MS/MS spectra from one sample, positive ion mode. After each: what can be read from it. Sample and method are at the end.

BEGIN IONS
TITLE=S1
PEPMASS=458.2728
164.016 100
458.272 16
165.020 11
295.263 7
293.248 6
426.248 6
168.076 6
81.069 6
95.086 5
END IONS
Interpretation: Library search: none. Formula: undetermined. Small ions: 168.076 C7H10N3O2+, 95.086 C7H11+, 81.069 C6H9+. Observed at 990 s.

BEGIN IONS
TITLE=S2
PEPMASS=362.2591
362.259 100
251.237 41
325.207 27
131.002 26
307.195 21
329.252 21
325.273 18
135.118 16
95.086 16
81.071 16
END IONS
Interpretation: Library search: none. Formula: undetermined. Small ions: 95.086 C7H11+. Observed at 920 s.

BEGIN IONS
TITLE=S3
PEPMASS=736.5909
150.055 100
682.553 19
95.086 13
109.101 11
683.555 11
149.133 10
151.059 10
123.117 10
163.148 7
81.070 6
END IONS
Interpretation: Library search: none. Formula: undetermined. Small ions: 163.148 C12H19+, 149.133 C11H17+, 123.117 C9H15+, 109.101 C8H13+, 95.086 C7H11+, 81.070 C6H9+. Observed at 1040 s.

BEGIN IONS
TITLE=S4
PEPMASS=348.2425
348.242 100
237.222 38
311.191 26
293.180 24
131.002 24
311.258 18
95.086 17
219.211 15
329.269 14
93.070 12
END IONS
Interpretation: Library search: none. Formula: undetermined. Small ions: 95.086 C7H11+, 93.070 C7H9+. Observed at 873 s.

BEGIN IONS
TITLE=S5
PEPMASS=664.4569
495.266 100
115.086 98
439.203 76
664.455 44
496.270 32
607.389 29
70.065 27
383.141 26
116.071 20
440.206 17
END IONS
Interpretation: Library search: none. Formula: undetermined. Small ions: 116.071 C5H10NO2+, 115.086 C5H11N2O+, 70.065 C4H8N+. Possible markers: 70.065 (proline immonium). Observed at 1400 s.

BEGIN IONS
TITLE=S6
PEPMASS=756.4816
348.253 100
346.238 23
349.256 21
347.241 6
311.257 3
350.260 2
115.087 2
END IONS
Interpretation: Tentatively CCC=CCC=CCC=CCCCCCCCC(=O)NC(COP(=O)(O)OCC(O)COC(=O)CCCCCCCC=CCCCCCC)C(=O)O or a related isomer (C40H70NO10P, [M+H]+). Likely class: Glycerophospholipids. Observed at 1018 s.
Structure candidates for C40H70NO10P [M+H]+, most likely first: CCC=CCC=CCC=CCCCCCCCC(=O)NC(COP(=O)(O)OCC(O)COC(=O)CCCCCCCC=CCCCCCC)C(=O)O 0.56 | something else 0.44
Annotated peaks: m/z 346.238 C21H32NO3+ | m/z 348.253 C21H34NO3+

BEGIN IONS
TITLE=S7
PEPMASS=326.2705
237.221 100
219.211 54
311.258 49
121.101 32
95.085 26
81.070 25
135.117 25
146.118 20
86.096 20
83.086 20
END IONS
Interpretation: Tentative composition C19H36NO3+. Observed at 866 s.
Annotated peaks: m/z 81.070 C6H9+ | m/z 83.086 C6H11+ | m/z 86.096 C5H12N+ | m/z 95.085 C7H11+ | m/z 121.101 C9H13+ | m/z 135.117 C10H15+ | m/z 146.118 C7H16NO2+ | m/z 219.211 C16H27+ | m/z 237.221 C16H29O+ loss of C3H7NO2

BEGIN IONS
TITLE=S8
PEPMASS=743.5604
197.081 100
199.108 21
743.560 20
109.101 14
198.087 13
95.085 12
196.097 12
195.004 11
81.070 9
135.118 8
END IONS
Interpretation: Tentative composition C49H75O5+. Another ion of the same compound would help confirm this. Observed at 1382 s.
Annotated peaks: m/z 81.070 C6H9+ | m/z 95.085 C7H11+ | m/z 109.101 C8H13+ | m/z 135.118 C10H15+ | m/z 197.081 C10H13O4+ | m/z 743.560 C49H75O5+ precursor

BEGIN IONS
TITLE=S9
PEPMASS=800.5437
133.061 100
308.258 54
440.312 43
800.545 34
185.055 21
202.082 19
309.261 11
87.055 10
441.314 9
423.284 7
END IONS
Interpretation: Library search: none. Formula: undetermined. Small ions: 87.055 C3H7N2O+. Observed at 1164 s.

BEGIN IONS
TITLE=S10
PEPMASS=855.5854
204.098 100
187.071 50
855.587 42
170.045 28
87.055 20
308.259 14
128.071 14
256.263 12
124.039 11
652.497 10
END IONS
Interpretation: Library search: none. Formula: undetermined. Small ions: 128.071 C6H10NO2+, 124.039 C6H6NO2+, 87.055 C3H7N2O+. Observed at 1210 s.

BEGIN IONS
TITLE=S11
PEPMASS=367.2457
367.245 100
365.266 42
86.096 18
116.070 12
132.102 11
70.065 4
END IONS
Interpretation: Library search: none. Formula: undetermined. Small ions: 132.102 C6H14NO2+, 116.070 C5H10NO2+, 86.096 C5H12N+, 70.065 C4H8N+. Possible markers: 86.096 (leucine or isoleucine immonium). Observed at 939 s.

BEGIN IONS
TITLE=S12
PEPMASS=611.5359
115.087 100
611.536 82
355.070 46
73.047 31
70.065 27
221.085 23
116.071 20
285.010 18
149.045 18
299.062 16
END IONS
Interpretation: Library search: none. Formula: undetermined. Small ions: 116.071 C5H10NO2+, 115.087 C5H11N2O+, 70.065 C4H8N+. Possible markers: 70.065 (proline immonium). Observed at 1367 s.

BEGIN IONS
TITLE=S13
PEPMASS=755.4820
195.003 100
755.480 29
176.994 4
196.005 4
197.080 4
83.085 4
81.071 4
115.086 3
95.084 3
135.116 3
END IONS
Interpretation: C39H73NaO10P+; most likely C39H73O10P as [M+Na]+. No structure assigned. Likely class: Glycerophospholipids. Observed at 1324 s.
Annotated peaks: m/z 195.003 C3H9NaO6P+ | m/z 197.080 C10H13O4+ | m/z 755.480 C39H73NaO10P+ precursor

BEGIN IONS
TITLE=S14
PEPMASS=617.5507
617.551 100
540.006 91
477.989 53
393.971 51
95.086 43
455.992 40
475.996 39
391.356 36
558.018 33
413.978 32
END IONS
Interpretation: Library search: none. Formula: undetermined. Small ions: 95.086 C7H11+. Observed at 1145 s.

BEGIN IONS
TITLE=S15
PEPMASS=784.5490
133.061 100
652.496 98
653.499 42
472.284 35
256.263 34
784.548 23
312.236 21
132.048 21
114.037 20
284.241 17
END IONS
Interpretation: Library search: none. Formula: undetermined. Observed at 1217 s.

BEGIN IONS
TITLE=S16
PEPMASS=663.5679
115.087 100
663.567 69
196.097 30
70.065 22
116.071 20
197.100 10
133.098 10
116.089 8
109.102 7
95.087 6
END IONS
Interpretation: Tentatively CCCCCCCC=CCCCCCCCC(=O)OC(C=CCCCCCCCC)CCCCCCC(=O)NC(CCCN)C(=O)O or a related isomer (C40H74N2O5, [M+H]+). Observed at 1385 s.
Structure candidates for C40H74N2O5 [M+H]+, most likely first: CCCCCCCC=CCCCCCCCC(=O)OC(C=CCCCCCCCC)CCCCCCC(=O)NC(CCCN)C(=O)O 0.09 | CCCCCC=CCC=CCCCCCCCC(=O)OC(CCCCCCCC)CCCCCCCC(=O)NC(CCCN)C(=O)O 0.07 | CCCCC=CCC=CC(CCCCCCC(=O)NC(CCCN)C(=O)O)OC(=O)CCCCCCCCCCCCCCCCC 0.06 | CCCCCC=CCC=CCCCCCCCCCC(=O)OC(CCCCCCC)CCCCCCC(=O)NC(CCCN)C(=O)O 0.06 | CCCCCCC=CCC=CCCCCCCCC(=O)OC(CCCCCCCC)CCCCCCC(=O)NC(CCCN)C(=O)O 0.05 | something else 0.67
Annotated peaks: m/z 70.065 C4H8N+ | m/z 109.102 C8H13+ | m/z 115.087 C5H11N2O+ | m/z 116.071 C5H10NO2+ | m/z 133.098 C5H13N2O2+ | m/z 196.097 C10H14NO3+ | m/z 663.567 C40H75N2O5+ precursor

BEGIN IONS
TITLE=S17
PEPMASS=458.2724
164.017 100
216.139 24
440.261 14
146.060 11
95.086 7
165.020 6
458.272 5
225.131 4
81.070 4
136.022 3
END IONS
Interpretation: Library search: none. Formula: undetermined. Mass differences fit H2O to 440.261. Small ions: 95.086 C7H11+. Observed at 899 s.

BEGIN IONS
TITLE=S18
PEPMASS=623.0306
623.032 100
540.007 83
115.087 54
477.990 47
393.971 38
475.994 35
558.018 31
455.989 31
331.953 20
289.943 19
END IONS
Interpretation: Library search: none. Formula: undetermined. Small ions: 115.087 C5H11N2O+. Observed at 1370 s.

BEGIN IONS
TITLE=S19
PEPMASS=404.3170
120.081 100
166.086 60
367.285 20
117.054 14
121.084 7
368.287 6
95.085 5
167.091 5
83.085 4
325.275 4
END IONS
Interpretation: Likely Phe-C16:0, CCCCCCCCCCCCCCCC(=O)NC(Cc1ccccc1)C(=O)O or a close isomer (C25H41NO3, [M+H]+). Likely class: Carboxylic acids and derivatives. Observed at 1003 s.
Structure candidates for C25H41NO3 [M+H]+, most likely first: Phe-C16:0, CCCCCCCCCCCCCCCC(=O)NC(Cc1ccccc1)C(=O)O 0.80 | something else 0.20
Annotated peaks: m/z 83.085 C6H11+ | m/z 95.085 C7H11+ | m/z 117.054 C5H9O3+ | m/z 120.081 C8H10N+ | m/z 166.086 C9H12NO2+ | m/z 325.275 C20H37O3+ loss of C5H5N

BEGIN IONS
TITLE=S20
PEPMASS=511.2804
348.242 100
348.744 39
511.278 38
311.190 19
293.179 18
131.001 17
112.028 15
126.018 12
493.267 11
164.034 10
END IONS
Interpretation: Tentative composition C29H39N2O6+. Observed at 866 s.
Annotated peaks: m/z 126.018 C5H4NO3+ | m/z 164.034 C8H6NO3+ | m/z 348.242 C20H32N2O3+• | m/z 511.278 C29H39N2O6+ precursor

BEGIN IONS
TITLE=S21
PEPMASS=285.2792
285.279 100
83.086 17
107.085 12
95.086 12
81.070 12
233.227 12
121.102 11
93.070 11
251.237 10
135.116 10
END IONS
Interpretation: Likely Methyl heptadecanoate, CCCCCCCCCCCCCCCCC(=O)OC or a close isomer (C18H36O2, [M+H]+). Likely class: Fatty Acyls. Observed at 1509 s.
Structure candidates for C18H36O2 [M+H]+, most likely first: Methyl heptadecanoate, CCCCCCCCCCCCCCCCC(=O)OC 0.22 | something else 0.78
Annotated peaks: m/z 81.070 C6H9+ | m/z 83.086 C6H11+ | m/z 93.070 C7H9+ | m/z 95.086 C7H11+ | m/z 107.085 C8H11+ | m/z 135.116 C10H15+ | m/z 233.227 C17H29+ loss of CH8O2 | m/z 251.237 C17H31O+ loss of CH6O | m/z 285.279 C18H37O2+ precursor

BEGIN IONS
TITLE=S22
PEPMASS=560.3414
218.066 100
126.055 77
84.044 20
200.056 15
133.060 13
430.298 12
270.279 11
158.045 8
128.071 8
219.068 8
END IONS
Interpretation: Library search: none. Formula: undetermined. Small ions: 158.045 C6H8NO4+, 128.071 C6H10NO2+, 126.055 C6H8NO2+, 84.044 C4H6NO+. Possible markers: 84.044 (glutamate or glutamine fragment). Observed at 795 s.

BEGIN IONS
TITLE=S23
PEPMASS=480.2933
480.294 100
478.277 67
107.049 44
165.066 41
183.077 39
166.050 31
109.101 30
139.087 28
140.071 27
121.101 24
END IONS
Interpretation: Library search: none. Formula: undetermined. Small ions: 139.087 C7H11N2O+, 121.101 C9H13+, 109.101 C8H13+, 107.049 C7H7O+. Observed at 872 s.

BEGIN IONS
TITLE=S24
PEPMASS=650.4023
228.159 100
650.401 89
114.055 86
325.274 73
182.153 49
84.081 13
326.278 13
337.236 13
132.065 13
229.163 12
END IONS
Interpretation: Tentative composition C32H61NO10P+. Observed at 832 s.
Structure candidates for C32H60NO10P [M+H]+, most likely first: CCCCCCCC=CCCCCCCCC(=O)OCC(O)COP(=O)(O)OCC(NC(=O)CCCCCCCC)C(=O)O 0.29 | something else 0.71
Annotated peaks: m/z 84.081 C5H10N+ | m/z 114.055 C5H8NO2+ | m/z 132.065 C5H10NO3+ | m/z 182.153 C11H20NO+ | m/z 228.159 C12H22NO3+ | m/z 325.274 C20H37O3+ | m/z 337.236 C20H33O4+ | m/z 650.401 C32H61NO10P+ precursor

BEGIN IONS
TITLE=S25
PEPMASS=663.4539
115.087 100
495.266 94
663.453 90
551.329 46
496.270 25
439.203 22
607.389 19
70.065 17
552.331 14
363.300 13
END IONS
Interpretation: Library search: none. Formula: undetermined. Mass differences fit C4H8 to 607.389. Small ions: 115.087 C5H11N2O+, 70.065 C4H8N+. Possible markers: 70.065 (proline immonium). Observed at 1400 s.

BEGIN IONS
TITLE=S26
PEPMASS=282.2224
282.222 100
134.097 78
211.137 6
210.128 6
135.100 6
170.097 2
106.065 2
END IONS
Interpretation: [M+H]+ of C20H27N; best candidate, uncertain: N-phenyl-4-(2,4,4-trimethylpentan-2-yl)aniline, CC(C)(C)CC(C)(C)c1ccc(Nc2ccccc2)cc1. Likely class: Benzene and substituted derivatives. Observed at 998 s.
Structure candidates for C20H27N [M+H]+, most likely first: N-phenyl-4-(2,4,4-trimethylpentan-2-yl)aniline, CC(C)(C)CC(C)(C)c1ccc(Nc2ccccc2)cc1 0.58 | DBDPA, CC(C)(C)c1ccc(Nc2ccc(C(C)(C)C)cc2)cc1 0.10 | 4-(2-methylheptan-2-yl)-N-phenylaniline, CCCCCC(C)(C)c1ccc(Nc2ccccc2)cc1 0.06 | something else 0.26
Annotated peaks: m/z 134.097 C9H12N+ | m/z 210.128 C15H16N+ loss of C5H12 | m/z 282.222 C20H28N+ precursor

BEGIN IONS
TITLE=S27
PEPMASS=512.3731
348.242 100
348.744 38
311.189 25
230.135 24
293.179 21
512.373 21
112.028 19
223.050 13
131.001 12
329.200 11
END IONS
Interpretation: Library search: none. Formula: undetermined. Observed at 868 s.

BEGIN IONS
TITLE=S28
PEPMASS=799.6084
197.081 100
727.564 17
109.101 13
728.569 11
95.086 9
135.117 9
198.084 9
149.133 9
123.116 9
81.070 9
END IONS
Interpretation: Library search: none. Formula: undetermined. Small ions: 149.133 C11H17+, 135.117 C10H15+, 123.116 C9H15+, 109.101 C8H13+, 95.086 C7H11+, 81.070 C6H9+. Observed at 1041 s.

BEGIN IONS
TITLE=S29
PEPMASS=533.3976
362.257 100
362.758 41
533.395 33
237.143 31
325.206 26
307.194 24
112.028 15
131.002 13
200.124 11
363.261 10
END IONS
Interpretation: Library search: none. Formula: undetermined. Observed at 916 s.

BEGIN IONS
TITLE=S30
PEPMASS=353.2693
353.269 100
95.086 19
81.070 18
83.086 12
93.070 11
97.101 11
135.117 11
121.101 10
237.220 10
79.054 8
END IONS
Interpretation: Tentative composition C21H37O4+. Observed at 957 s.
Annotated peaks: m/z 79.054 C6H7+ | m/z 81.070 C6H9+ | m/z 83.086 C6H11+ | m/z 93.070 C7H9+ | m/z 95.086 C7H11+ | m/z 97.101 C7H13+ | m/z 121.101 C9H13+ | m/z 135.117 C10H15+ | m/z 237.220 C16H29O+ | m/z 353.269 C21H37O4+ precursor

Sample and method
Organism or sample type: Pseudoalteromonas
Mass spectrometer: impact II
Preparation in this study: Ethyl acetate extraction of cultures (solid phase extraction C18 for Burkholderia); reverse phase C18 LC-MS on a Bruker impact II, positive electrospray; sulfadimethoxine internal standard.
Material: bacterial culture from coral isolate
Extract: dried (lyophilized) material
